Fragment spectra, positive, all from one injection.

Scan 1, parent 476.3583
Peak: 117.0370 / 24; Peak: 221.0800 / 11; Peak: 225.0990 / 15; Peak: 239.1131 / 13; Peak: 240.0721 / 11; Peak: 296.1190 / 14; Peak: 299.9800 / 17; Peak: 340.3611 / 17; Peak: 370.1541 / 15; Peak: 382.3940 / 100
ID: Likely siloxane background ion. This scan alone may not settle the call. Estimated probability 0.93. Eluted at 991 s.

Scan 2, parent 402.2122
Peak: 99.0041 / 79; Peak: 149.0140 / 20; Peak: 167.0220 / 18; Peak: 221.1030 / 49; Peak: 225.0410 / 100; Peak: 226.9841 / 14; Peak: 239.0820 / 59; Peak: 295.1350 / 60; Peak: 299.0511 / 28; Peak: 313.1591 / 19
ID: Likely siloxane background ion. This scan alone may not settle the call. Estimated probability 0.93. Eluted at 991 s.

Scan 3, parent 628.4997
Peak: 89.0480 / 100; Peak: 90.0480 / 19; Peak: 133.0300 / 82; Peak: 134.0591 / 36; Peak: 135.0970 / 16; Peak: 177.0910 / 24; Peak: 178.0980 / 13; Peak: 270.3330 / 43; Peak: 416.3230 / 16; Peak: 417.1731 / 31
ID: Best ion formula, uncertain: C32H70NO10+. This scan alone may not settle the call. Some main peaks are unassigned, so the spectrum may be mixed. Eluted at 991 s.

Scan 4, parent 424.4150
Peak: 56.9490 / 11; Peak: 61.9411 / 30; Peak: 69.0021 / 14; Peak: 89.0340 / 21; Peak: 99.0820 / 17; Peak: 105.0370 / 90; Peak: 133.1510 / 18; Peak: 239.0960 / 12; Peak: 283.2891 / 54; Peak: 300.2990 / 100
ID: Best ion formula, uncertain: C27H54NO2+. This scan alone may not settle the call. Eluted at 991 s.

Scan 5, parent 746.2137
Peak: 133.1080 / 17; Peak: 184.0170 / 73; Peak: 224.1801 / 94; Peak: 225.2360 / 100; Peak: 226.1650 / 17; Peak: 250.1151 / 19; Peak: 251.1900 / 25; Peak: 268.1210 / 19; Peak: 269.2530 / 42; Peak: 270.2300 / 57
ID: Unassigned. Eluted at 991 s.

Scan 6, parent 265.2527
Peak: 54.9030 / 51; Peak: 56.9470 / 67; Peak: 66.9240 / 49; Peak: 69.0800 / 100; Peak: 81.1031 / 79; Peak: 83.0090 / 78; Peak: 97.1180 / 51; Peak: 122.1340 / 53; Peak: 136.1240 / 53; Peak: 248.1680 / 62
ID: Ion formula C18H33O+; adduct and structure open. This scan alone may not settle the call. Some main peaks are unassigned, so the spectrum may be mixed. Eluted at 991 s.

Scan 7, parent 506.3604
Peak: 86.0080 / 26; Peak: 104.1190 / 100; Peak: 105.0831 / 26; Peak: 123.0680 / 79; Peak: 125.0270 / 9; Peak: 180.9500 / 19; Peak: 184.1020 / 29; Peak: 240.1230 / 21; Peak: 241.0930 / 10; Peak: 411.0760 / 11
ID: Best ion formula, uncertain: C26H53NO6P+. This scan alone may not settle the call. Eluted at 991 s.

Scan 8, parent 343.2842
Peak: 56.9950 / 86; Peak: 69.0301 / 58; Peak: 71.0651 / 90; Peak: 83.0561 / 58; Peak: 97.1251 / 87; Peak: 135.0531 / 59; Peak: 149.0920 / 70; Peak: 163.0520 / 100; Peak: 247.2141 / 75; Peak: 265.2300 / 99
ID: Unknown. Eluted at 992 s.

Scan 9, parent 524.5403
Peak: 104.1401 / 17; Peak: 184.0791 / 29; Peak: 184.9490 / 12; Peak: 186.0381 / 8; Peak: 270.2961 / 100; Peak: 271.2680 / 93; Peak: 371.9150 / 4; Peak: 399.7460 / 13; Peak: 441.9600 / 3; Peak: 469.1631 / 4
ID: Best ion formula, uncertain: C34H70NO2+. Some main peaks are unassigned, so the spectrum may be mixed. Eluted at 992 s.

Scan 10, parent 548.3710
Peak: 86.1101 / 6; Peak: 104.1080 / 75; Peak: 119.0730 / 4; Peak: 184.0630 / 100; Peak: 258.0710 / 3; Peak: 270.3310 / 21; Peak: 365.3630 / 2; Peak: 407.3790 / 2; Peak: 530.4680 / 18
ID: Best ion formula, uncertain: C28H55NO7P+. Eluted at 992 s.

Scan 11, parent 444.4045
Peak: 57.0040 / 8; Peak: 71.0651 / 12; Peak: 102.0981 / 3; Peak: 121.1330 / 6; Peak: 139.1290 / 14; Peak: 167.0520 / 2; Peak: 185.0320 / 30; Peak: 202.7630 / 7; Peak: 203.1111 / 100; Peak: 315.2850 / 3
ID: Ion formula C26H54NO4+; adduct and structure open. This scan alone may not settle the call. Some main peaks are unassigned, so the spectrum may be mixed. Eluted at 992 s.

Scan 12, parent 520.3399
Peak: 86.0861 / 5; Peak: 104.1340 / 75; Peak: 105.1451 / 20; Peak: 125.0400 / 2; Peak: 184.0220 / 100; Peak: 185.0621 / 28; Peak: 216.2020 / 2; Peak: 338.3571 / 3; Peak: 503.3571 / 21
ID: Ion formula C26H51NO7P+; adduct and structure open. This scan alone may not settle the call. Some main peaks are unassigned, so the spectrum may be mixed. Eluted at 992 s.

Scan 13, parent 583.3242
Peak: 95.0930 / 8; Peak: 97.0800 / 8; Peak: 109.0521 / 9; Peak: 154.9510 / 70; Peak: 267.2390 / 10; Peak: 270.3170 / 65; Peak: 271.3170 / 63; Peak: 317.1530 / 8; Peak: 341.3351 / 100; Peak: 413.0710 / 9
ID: Best ion formula, uncertain: C27H52O11P+. This scan alone may not settle the call. Some main peaks are unassigned, so the spectrum may be mixed. Eluted at 992 s.

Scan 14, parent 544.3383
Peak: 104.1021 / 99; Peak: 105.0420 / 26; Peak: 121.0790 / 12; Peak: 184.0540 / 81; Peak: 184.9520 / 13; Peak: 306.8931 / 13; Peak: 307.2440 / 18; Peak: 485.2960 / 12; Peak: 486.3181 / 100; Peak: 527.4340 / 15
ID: Best ion formula, uncertain: C28H51NO7P+. This scan alone may not settle the call. Some main peaks are unassigned, so the spectrum may be mixed. Eluted at 992 s.

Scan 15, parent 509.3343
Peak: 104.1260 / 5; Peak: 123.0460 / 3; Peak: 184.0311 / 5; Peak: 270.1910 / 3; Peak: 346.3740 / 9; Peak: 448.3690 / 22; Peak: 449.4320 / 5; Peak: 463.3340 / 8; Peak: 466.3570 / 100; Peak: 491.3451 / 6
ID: Best ion formula, uncertain: C24H50N2O7P+. This scan alone may not settle the call. Eluted at 992 s.

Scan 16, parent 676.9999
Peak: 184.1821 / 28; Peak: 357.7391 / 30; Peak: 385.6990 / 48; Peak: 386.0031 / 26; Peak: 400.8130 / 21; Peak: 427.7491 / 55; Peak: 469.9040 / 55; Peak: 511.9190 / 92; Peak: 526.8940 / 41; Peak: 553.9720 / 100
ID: Likely inorganic or metal-containing ion. Estimated probability 0.65. Eluted at 992 s.

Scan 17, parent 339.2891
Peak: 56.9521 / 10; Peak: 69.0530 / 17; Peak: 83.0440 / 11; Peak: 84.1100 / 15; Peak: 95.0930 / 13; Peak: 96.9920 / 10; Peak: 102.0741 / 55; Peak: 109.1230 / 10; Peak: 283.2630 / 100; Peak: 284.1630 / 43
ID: Best ion formula, uncertain: C21H39O3+. Some main peaks are unassigned, so the spectrum may be mixed. Eluted at 993 s.

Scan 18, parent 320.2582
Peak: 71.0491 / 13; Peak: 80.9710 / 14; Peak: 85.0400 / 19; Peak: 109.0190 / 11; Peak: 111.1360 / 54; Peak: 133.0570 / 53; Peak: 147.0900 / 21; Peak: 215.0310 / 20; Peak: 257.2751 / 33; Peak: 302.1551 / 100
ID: Best ion formula, uncertain: C20H34NO2+. Some main peaks are unassigned, so the spectrum may be mixed. Eluted at 993 s.

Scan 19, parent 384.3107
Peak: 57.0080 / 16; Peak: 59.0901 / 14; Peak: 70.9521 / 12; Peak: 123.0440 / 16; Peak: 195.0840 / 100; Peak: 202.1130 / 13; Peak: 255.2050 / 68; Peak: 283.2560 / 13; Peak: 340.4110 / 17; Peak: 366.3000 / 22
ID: Best ion formula, uncertain: C22H42NO4+. Some main peaks are unassigned, so the spectrum may be mixed. Eluted at 993 s.

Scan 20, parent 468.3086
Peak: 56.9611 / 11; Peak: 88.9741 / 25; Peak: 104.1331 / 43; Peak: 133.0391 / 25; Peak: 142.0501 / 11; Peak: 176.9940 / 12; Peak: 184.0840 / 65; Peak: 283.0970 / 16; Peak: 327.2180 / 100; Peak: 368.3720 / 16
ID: Best ion formula, uncertain: C22H47NO7P+. This scan alone may not settle the call. Eluted at 993 s.

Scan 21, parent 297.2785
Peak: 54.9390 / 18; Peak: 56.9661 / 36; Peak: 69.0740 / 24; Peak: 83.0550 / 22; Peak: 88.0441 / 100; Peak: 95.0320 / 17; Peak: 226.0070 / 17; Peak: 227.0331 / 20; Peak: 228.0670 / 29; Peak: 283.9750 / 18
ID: Ion formula C19H37O2+; adduct and structure open. This scan alone may not settle the call. Some main peaks are unassigned, so the spectrum may be mixed. Eluted at 993 s.

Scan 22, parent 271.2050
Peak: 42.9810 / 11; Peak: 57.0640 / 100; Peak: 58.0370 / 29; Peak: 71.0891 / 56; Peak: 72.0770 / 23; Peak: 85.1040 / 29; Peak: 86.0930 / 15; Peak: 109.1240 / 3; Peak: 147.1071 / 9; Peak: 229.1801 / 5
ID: Best ion formula, uncertain: C19H27O+. This scan alone may not settle the call. Some main peaks are unassigned, so the spectrum may be mixed. Eluted at 993 s.

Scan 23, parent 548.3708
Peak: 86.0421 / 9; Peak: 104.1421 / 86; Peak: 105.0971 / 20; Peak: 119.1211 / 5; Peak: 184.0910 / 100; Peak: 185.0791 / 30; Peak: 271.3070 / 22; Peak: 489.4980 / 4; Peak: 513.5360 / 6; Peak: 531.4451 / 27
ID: Best ion formula, uncertain: C28H55NO7P+. This scan alone may not settle the call. Some main peaks are unassigned, so the spectrum may be mixed. Eluted at 993 s.

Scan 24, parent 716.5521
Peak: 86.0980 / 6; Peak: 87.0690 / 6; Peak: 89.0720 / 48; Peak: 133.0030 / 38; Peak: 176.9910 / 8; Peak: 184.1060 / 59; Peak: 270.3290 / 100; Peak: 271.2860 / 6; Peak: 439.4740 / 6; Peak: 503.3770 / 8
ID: Best ion formula, uncertain: C36H78NO12+. This scan alone may not settle the call. Some main peaks are unassigned, so the spectrum may be mixed. Eluted at 993 s.

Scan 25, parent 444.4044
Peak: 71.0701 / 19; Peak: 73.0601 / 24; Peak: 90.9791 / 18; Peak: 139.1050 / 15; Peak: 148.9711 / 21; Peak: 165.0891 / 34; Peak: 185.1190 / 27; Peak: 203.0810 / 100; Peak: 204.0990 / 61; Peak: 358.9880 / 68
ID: Best ion formula, uncertain: C26H54NO4+. Some main peaks are unassigned, so the spectrum may be mixed. Eluted at 994 s.

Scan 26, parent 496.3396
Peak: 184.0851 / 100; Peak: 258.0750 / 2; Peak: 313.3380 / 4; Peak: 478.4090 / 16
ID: Best ion formula, uncertain: C24H51NO7P+. Estimated probability 0.76. Eluted at 994 s.

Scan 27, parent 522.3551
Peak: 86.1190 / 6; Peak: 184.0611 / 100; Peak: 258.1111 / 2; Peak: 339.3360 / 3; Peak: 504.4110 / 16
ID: Ion formula C26H53NO7P+; adduct and structure open. This scan alone may not settle the call. Eluted at 994 s.

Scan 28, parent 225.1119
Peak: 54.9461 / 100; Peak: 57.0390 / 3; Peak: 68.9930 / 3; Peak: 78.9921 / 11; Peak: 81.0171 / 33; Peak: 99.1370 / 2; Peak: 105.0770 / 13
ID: Ion formula C12H17O4+; adduct and structure open. This scan alone may not settle the call. Eluted at 995 s.

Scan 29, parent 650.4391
Peak: 184.0730 / 100 [C5H15NO4P+]; Peak: 184.9931 / 20
ID: Likely the lipid PC 25:1;O (C33H64NO9P, [M+H]+). Estimated probability 0.79. Eluted at 995 s.

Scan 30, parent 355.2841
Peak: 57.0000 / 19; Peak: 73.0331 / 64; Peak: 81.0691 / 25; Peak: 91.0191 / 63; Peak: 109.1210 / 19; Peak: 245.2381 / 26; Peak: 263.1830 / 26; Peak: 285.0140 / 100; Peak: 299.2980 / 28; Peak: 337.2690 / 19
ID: Best ion formula, uncertain: C21H39O4+. Some main peaks are unassigned, so the spectrum may be mixed. Eluted at 995 s.

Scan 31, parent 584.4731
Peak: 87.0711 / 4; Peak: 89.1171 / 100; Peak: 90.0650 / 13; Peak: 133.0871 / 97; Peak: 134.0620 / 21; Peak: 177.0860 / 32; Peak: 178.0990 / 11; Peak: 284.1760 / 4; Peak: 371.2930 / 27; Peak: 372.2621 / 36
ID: Ion formula C30H66NO9+; adduct and structure open. This scan alone may not settle the call. Eluted at 995 s.

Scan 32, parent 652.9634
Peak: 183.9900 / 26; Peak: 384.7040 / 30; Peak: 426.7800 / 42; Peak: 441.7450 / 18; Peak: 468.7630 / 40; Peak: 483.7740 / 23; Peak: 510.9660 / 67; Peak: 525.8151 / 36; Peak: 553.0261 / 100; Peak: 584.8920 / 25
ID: Likely inorganic or metal-containing ion. Estimated probability 0.65. Eluted at 995 s.

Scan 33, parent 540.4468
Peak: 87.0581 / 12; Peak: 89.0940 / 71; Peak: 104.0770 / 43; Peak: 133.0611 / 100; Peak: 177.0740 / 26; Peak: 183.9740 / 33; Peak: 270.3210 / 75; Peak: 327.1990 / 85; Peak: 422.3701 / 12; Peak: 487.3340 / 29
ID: Best ion formula, uncertain: C28H62NO8+. This scan alone may not settle the call. Some main peaks are unassigned, so the spectrum may be mixed. Eluted at 995 s.

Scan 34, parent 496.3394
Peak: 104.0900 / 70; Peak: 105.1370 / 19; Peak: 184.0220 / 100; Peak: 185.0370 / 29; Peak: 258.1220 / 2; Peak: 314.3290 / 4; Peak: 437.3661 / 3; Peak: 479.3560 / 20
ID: Best ion formula, uncertain: C24H51NO7P+. This scan alone may not settle the call. Some main peaks are unassigned, so the spectrum may be mixed. Eluted at 996 s.

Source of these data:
Source: Homo sapiens
Mass spectrometer: Orbitrap Eclipse
Material: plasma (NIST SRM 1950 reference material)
Method: MS/MS in quadrupole linear ion trap
Data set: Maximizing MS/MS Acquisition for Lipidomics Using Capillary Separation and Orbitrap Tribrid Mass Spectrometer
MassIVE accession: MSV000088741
